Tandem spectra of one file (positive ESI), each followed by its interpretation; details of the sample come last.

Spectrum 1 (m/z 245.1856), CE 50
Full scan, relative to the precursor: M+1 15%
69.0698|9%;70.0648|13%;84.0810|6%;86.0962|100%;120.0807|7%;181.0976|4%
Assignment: [M+H]+ of C12H24N2O3; a weak lead is H-Leu-Ile-OH, CCC(C)C(NC(=O)C(N)CC(C)C)C(=O)O or something close to it. RT 16.7 min.
Assigned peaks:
- 120.0807 = C8H10N+
- 86.0962 = C5H12N+
- 84.0810 = C5H10N+
- 70.0648 = C4H8N+
- 69.0698 = C5H9+

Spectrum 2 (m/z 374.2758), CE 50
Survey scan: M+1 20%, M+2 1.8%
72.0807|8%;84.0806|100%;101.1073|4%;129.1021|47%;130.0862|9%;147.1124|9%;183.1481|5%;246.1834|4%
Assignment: [M+H]+ of C17H35N5O4; a weak lead is lysylvalyllysine, CC(C)C(NC(=O)C(N)CCCCN)C(=O)NC(CCCCN)C(=O)O or something close to it. RT 16.6 min.
Assigned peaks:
- 183.1481 = C10H19N2O+
- 147.1124 = C6H15N2O2+
- 130.0862 = C6H12NO2+
- 129.1021 = C6H13N2O+
- 84.0806 = C5H10N+
- 72.0807 = C4H10N+
Candidates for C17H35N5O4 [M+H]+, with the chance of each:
- lysylvalyllysine, CC(C)C(NC(=O)C(N)CCCCN)C(=O)NC(CCCCN)C(=O)O: 52%
- none of these: 48%

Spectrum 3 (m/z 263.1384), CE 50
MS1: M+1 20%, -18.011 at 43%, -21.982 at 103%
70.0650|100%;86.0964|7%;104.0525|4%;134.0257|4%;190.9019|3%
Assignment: C14H19N2O3+; most likely C14H18N2O3 as [M+H]+. No structure assigned. This scan alone may not settle the call. RT 16.7 min.
Assigned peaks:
- 86.0964 = C5H12N+
- 70.0650 = C4H8N+

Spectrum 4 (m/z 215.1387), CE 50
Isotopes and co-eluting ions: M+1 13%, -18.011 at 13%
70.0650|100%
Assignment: Likely H-Pro-Val-OH, CC(C)C(NC(=O)C1CCCN1)C(=O)O or a close isomer (C10H18N2O3, [M+H]+). RT 16.6 min.
Assigned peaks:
- 70.0650 = C4H8N+
Candidates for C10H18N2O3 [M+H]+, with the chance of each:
- H-Pro-Val-OH, CC(C)C(NC(=O)C1CCCN1)C(=O)O: 78%
- none of these: 22%

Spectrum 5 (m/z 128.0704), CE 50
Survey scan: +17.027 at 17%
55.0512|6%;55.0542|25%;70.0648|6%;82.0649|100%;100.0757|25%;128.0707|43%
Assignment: C6H10NO2+; most likely C6H9NO2 as [M+H]+. No structure assigned. RT 16.6 min.
Assigned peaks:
- 128.0707 = C6H10NO2+ precursor
- 100.0757 = C5H10NO+
- 82.0649 = C5H8N+
- 70.0648 = C4H8N+
- 55.0542 = C4H7+

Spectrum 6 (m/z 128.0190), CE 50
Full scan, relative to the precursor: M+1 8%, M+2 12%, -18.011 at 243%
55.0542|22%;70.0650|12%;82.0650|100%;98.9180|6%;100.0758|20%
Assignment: No annotation. RT 16.6 min.

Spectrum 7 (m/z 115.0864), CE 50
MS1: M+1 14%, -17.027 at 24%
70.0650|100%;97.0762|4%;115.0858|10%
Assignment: Ion formula C5H11N2O+; adduct and structure open. RT 16.7 min.
Assigned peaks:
- 115.0858 = C5H11N2O+ precursor
- 70.0650 = C4H8N+
Candidates, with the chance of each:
- Ornithine, NCCCC(N)C(=O)O as [M+H-H2O]+: 30%
- prolinamide, NC(=O)C1CCCN1 as [M+H]+: 8%
- 3-aminopiperidin-2-one, NC1CCCNC1=O as [M+H]+: 4%
- none of these: 58%

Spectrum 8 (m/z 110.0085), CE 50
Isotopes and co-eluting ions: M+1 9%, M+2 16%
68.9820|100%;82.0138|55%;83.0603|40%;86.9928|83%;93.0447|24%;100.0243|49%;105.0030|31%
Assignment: Reads as magnesium adduct ion (MgC3H4NO2+). RT 16.6 min.

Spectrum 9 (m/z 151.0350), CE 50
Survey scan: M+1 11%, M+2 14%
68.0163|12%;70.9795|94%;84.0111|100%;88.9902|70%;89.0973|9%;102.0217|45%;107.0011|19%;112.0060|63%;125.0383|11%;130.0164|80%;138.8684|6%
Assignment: Reads as magnesium adduct ion (MgC5H7N2O2+). This scan alone may not settle the call. RT 16.6 min.

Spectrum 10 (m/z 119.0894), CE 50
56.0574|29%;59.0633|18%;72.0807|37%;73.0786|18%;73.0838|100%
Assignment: Precursor loses CH2O2 to 73.0838. RT 16.6 min.

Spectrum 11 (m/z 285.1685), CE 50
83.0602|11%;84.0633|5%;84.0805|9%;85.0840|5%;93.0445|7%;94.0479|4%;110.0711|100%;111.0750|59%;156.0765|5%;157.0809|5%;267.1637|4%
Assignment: Small ions: 110.0711 C5H8N3+, 93.0445 C5H5N2+, 84.0805 C5H10N+, 83.0602 C4H7N2+. Often a marker: 110.0711 (histidine immonium); isomers are possible. The spectrum may be mixed. RT 16.6 min.

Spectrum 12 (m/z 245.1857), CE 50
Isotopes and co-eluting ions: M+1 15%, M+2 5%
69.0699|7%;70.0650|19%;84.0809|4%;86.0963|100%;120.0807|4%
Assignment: [M+H]+ of C12H24N2O3; a weak lead is H-Leu-Ile-OH, CCC(C)C(NC(=O)C(N)CC(C)C)C(=O)O or something close to it. RT 16.6 min.
Assigned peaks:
- 86.0963 = C5H12N+
- 84.0809 = C5H10N+
- 70.0650 = C4H8N+
- 69.0699 = C5H9+

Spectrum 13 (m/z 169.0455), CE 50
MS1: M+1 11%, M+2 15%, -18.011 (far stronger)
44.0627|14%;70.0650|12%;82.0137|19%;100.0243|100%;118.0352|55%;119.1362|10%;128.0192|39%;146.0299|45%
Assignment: Reads as magnesium adduct ion (MgC5H9N2O3+). RT 16.6 min.

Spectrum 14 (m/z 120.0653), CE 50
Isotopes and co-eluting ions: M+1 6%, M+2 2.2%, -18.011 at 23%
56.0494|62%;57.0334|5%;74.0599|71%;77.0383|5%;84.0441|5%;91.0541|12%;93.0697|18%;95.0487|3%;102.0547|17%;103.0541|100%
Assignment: Ion formula C4H10NO3+; adduct and structure open. Class: Carboxylic acids and derivatives. RT 16.7 min.
Assigned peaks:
- 102.0547 = C4H8NO2+
- 84.0441 = C4H6NO+
- 74.0599 = C3H8NO+
- 57.0334 = C3H5O+
- 56.0494 = C3H6N+

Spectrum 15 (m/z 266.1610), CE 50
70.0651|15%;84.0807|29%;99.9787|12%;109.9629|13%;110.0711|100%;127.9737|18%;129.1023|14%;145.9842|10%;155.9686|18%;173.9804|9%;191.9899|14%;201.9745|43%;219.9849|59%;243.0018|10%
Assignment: Ion formula C12H20N5O2+; adduct and structure open. Another ion of the same compound would help confirm this. Some main peaks are unassigned, so the spectrum may be mixed. The spectrum may be mixed. RT 16.7 min.

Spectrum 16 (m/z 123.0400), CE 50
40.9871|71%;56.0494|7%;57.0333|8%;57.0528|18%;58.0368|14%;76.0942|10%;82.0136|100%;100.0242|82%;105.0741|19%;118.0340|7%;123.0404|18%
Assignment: Reads as magnesium adduct ion (MgC4H7N2O+). The spectrum may be mixed. RT 16.7 min.

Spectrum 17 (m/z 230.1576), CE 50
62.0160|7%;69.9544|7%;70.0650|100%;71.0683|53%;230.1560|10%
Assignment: Ion formula C11H21N2O3+; adduct and structure open. The selected precursor is its M+1 isotope peak. RT 16.7 min.

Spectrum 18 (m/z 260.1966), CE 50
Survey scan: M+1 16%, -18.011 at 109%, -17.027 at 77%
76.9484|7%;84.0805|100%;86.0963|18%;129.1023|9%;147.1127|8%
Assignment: [M+H]+ of C12H25N3O3; a weak lead is leucyllysine, CC(C)CC(N)C(=O)NC(CCCCN)C(=O)O or something close to it. RT 16.6 min.
Assigned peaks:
- 147.1127 = C6H15N2O2+
- 129.1023 = C6H13N2O+
- 86.0963 = C5H12N+
- 84.0805 = C5H10N+
Candidates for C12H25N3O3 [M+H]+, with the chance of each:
- H-Lys-Leu-OH, CC(C)CC(NC(=O)C(N)CCCCN)C(=O)O: 30%
- leucyllysine, CC(C)CC(N)C(=O)NC(CCCCN)C(=O)O: 3%
- none of these: 67%

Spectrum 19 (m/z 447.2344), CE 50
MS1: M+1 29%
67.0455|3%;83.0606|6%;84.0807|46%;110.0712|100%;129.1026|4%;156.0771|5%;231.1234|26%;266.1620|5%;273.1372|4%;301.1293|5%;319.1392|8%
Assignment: Likely NCCCCC(N)C(=O)NC(Cc1cnc[nH]1)C(=O)NC(Cc1ccc(O)cc1)C(=O)O or a close isomer (C21H30N6O5, [M+H]+). RT 16.6 min.
Assigned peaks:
- 319.1392 = C15H19N4O4+
- 301.1293 = C15H17N4O3+
- 156.0771 = C6H10N3O2+
- 110.0712 = C5H8N3+
- 84.0807 = C5H10N+
- 83.0606 = C4H7N2+
Candidates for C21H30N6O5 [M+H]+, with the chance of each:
- NCCCCC(N)C(=O)NC(Cc1cnc[nH]1)C(=O)NC(Cc1ccc(O)cc1)C(=O)O: 73%
- none of these: 27%

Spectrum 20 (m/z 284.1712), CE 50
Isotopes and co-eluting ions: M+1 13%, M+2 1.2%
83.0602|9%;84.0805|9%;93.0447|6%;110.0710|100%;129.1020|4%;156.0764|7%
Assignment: [M+H]+ of C12H21N5O3; a weak lead is Histidinyl-Lysine, NCCCCC(NC(=O)C(N)Cc1c[nH]cn1)C(=O)O or something close to it. Class: Carboxylic acids and derivatives. RT 16.7 min.
Assigned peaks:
- 156.0764 = C6H10N3O2+
- 110.0710 = C5H8N3+
- 93.0447 = C5H5N2+
- 84.0805 = C5H10N+
- 83.0602 = C4H7N2+
Candidates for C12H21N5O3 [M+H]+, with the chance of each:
- Histidinyl-Lysine, NCCCCC(NC(=O)C(N)Cc1c[nH]cn1)C(=O)O: 33%
- lysylhistidine, NCCCCC(N)C(=O)NC(Cc1cnc[nH]1)C(=O)O: 14%
- none of these: 53%

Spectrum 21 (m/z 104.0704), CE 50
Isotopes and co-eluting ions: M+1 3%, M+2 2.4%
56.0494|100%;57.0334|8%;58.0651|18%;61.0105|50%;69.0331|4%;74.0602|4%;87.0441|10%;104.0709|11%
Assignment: C4H10NO2+; most likely C4H9NO2 as [M+H]+. No structure assigned. RT 16.6 min.
Assigned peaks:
- 104.0709 = C4H10NO2+ precursor
- 87.0441 = C4H7O2+
- 74.0602 = C3H8NO+
- 69.0331 = C4H5O+
- 58.0651 = C3H8N+
- 57.0334 = C3H5O+
- 56.0494 = C3H6N+
Candidates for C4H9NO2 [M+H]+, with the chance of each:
- (3-aminooxetan-3-yl)methanol, NC1(CO)COC1: 11%
- none of these: 89%

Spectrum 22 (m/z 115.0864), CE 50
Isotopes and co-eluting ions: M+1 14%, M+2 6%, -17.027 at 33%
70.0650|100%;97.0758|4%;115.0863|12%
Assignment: Ion formula C5H11N2O+; adduct and structure open. RT 16.6 min.
Assigned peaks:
- 115.0863 = C5H11N2O+ precursor
- 97.0758 = C5H9N2+
- 70.0650 = C4H8N+
Candidates, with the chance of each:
- Ornithine, NCCCC(N)C(=O)O as [M+H-H2O]+: 30%
- prolinamide, NC(=O)C1CCCN1 as [M+H]+: 8%
- 3-aminopiperidin-2-one, NC1CCCNC1=O as [M+H]+: 4%
- none of these: 58%

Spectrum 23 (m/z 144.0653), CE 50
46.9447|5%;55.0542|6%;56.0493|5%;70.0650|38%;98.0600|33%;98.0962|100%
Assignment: C6H10NO3+; most likely C6H9NO3 as [M+H]+. No structure assigned. The spectrum may be mixed. RT 16.6 min.

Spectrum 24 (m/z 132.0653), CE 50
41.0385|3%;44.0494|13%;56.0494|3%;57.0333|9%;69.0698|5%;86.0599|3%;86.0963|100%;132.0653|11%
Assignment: Ion formula C5H10NO3+; adduct and structure open. Some main peaks are unassigned, so the spectrum may be mixed. The spectrum may be mixed. RT 16.6 min.

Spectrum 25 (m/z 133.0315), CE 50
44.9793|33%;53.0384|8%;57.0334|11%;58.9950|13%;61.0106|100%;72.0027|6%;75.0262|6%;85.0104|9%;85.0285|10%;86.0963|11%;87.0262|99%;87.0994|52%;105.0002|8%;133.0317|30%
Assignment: Precursor loses CH2O2 to 87.0262. Small ions: 85.0285 C4H5O2+, 57.0334 C3H5O+, 53.0384 C4H5+. The spectrum may be mixed. RT 16.6 min.

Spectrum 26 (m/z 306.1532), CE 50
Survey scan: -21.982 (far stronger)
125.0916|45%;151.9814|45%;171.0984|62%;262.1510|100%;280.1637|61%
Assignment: Best ion formula, uncertain: C12H21N5NaO3+. This scan alone may not settle the call. RT 16.6 min.

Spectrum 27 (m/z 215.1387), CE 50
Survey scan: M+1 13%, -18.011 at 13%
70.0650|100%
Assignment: Likely H-Pro-Val-OH, CC(C)C(NC(=O)C1CCCN1)C(=O)O or a close isomer (C10H18N2O3, [M+H]+). RT 16.7 min.
Assigned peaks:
- 70.0650 = C4H8N+
Candidates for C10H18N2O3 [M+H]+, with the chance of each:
- H-Pro-Val-OH, CC(C)C(NC(=O)C1CCCN1)C(=O)O: 78%
- none of these: 22%

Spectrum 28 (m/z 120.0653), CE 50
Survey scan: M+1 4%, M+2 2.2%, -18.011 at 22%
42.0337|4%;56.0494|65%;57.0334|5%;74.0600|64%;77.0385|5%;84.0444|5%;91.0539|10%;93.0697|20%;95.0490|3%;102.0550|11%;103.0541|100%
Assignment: Ion formula C4H10NO3+; adduct and structure open. RT 16.6 min.
Assigned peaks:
- 102.0550 = C4H8NO2+
- 84.0444 = C4H6NO+
- 74.0600 = C3H8NO+
- 57.0334 = C3H5O+
- 56.0494 = C3H6N+
- 42.0337 = C2H4N+

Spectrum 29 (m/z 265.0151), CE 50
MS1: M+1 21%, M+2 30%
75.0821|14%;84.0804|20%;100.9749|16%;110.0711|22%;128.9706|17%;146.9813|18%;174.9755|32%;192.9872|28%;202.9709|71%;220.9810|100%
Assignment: Likely inorganic or metal-containing ion. RT 16.7 min.

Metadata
Species: Escherichia coli
Acquired on: Thermo Orbitrap Exploris 240
Run details: material: culture supernatant; strain: clinical isolate; dose: 4x MIC; time: 2 h
Study: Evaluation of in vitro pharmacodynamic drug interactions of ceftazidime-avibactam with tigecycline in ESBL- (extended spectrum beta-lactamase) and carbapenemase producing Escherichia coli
